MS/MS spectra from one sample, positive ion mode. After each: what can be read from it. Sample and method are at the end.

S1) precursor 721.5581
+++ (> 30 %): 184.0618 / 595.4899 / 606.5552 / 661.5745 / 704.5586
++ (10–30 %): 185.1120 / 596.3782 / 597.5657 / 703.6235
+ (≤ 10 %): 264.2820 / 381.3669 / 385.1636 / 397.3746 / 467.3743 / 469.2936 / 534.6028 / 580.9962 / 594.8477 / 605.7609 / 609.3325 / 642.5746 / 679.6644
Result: Tentative formulas, best first: C42H78N2O5P+ (62% of fragment height). RT 5318 s.

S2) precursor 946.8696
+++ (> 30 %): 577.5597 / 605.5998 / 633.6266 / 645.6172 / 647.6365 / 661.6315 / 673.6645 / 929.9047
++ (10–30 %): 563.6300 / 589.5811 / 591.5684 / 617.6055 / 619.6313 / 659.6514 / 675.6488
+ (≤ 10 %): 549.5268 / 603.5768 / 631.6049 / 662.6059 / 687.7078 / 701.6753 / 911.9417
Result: Tentative composition C60H116NO6+. A better scan would help confirm this. RT 4323 s.

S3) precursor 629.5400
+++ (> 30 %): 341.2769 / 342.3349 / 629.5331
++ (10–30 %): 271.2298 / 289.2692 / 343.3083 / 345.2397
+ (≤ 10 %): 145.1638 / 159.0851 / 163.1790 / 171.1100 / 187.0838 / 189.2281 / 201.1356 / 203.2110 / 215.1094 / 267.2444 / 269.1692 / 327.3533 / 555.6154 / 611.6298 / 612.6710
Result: Tentative formulas, best first: C36H73N2O6+ (49% of fragment height). RT 5030 s.

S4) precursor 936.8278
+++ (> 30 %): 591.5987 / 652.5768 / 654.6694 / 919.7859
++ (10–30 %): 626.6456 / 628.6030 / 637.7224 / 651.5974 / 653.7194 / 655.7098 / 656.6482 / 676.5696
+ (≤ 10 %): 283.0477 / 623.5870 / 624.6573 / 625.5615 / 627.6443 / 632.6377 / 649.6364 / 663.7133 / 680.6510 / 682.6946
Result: Tentative composition C61H110NO5+. A better scan would help confirm this. RT 4232 s.

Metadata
Organism or sample type: Homo sapiens
MS platform: LTQ Orbitrap Velos
Preparation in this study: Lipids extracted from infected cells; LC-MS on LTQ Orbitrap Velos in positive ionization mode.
Sample metadata: strain: 2B4; method: lipidomics, positive ionization, LTQ Orbitrap Velos; time: 24 h post-infection; material: cells; dose: MOI 5; treatment: mock infection
Study: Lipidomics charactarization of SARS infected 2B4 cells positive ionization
Keywords: proteomics
